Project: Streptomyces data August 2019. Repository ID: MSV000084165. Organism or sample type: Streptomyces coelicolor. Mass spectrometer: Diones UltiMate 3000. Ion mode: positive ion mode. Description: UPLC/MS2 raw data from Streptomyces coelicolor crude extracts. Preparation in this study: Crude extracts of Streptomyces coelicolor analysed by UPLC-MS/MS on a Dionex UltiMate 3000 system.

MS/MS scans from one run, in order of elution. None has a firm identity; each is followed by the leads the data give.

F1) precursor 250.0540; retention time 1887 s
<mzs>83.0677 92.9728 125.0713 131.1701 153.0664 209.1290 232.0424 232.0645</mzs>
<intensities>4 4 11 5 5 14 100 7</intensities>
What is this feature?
Tentative composition C12H12NO3S+. Estimated probability 0.54.

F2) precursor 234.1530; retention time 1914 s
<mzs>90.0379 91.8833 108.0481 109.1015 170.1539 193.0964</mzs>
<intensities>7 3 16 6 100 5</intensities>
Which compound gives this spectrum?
C11H24NO2S+; most likely C11H23NO2S as [M+H]+. No structure assigned. Estimated probability 0.76.

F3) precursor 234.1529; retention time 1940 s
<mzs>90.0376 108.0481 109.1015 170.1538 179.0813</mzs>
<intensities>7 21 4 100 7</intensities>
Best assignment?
C11H24NO2S+; most likely C11H23NO2S as [M+H]+. No structure assigned. Estimated probability 0.78.

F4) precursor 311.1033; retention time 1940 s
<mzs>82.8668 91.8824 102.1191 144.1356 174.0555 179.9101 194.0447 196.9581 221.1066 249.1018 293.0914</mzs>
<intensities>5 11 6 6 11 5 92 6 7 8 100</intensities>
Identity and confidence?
C17H15N2O4+; most likely C17H14N2O4 as [M+H]+. No structure assigned.

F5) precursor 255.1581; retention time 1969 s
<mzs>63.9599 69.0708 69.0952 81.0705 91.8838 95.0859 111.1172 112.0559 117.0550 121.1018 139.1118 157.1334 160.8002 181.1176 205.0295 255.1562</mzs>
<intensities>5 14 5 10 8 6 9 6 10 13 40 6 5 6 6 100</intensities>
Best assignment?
By mass alone: 139.1118 C9H15O+, 121.1018 C9H13+, 117.0550 C5H9O3+.

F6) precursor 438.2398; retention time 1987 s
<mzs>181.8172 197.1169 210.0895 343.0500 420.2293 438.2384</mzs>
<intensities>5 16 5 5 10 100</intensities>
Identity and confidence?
C25H32N3O4+; most likely C25H31N3O4 as [M+H]+. No structure assigned. Estimated probability 0.74.

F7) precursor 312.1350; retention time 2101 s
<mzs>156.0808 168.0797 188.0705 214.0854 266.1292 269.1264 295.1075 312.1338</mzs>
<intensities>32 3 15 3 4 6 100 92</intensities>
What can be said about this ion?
C17H18N3O3+; most likely C17H17N3O3 as [M+H]+. No structure assigned. Estimated probability 0.83.

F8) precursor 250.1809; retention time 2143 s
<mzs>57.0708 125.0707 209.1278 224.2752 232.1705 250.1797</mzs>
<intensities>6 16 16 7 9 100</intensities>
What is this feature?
C15H24NO2+; most likely C15H23NO2 as [M+H]+. No structure assigned.

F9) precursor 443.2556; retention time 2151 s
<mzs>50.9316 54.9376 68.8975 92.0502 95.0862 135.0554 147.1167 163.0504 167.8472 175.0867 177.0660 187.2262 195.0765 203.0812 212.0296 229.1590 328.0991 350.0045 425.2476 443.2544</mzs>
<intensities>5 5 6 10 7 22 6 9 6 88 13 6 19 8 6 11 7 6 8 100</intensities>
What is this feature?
C25H35N2O5+; most likely C25H34N2O5 as [M+H]+. No structure assigned. Estimated probability 0.84.

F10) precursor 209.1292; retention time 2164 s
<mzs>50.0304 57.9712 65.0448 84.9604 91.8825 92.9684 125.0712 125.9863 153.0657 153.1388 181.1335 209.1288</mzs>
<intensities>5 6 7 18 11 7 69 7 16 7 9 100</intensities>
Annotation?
Tentative composition C11H17N2O2+. This spectrum alone may not be enough to confirm it. Estimated probability 0.84.

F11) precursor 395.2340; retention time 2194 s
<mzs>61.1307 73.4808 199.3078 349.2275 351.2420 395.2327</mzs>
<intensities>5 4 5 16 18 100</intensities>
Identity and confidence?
Tentative composition C24H31N2O3+.

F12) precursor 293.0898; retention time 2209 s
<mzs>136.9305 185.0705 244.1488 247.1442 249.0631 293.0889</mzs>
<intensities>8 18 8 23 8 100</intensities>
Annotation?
The ion is C15H14N2NaO3+. Another ion of the same compound would help confirm this.

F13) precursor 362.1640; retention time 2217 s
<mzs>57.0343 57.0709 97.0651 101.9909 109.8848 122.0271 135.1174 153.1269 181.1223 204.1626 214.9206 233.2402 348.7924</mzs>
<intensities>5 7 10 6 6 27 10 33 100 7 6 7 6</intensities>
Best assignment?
By mass alone: 135.1174 C10H15+, 97.0651 C6H9O+.

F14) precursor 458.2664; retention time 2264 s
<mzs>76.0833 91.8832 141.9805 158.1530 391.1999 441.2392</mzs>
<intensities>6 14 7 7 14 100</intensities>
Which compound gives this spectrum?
Tentative composition C25H36N3O5+. Estimated probability 0.74.

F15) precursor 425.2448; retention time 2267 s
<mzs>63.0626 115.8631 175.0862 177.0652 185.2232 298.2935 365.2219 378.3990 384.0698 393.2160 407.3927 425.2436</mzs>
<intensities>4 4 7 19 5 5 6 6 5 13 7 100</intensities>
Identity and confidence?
The ion is C25H33N2O4+. This scan alone may not settle the call.

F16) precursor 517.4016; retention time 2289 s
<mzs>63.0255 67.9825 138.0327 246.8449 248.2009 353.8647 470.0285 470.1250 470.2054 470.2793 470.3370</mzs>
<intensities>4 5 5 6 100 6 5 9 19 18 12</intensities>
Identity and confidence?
Tentative composition C31H53N2O4+. Estimated probability 0.51.
